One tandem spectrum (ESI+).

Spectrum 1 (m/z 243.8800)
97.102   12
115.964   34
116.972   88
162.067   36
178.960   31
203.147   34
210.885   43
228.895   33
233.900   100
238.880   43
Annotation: Likely inorganic or metal-containing ion. Estimated probability 0.80. Retention 6.5 min.

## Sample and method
Source given for the study: environmental samples
MS platform: Q Exactive
Preparation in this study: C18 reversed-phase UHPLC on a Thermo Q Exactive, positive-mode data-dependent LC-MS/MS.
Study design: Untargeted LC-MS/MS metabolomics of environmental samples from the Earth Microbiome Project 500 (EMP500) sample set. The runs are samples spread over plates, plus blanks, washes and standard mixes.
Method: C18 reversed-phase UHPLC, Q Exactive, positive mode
Dataset: EMP 500 Metabolomics
MassIVE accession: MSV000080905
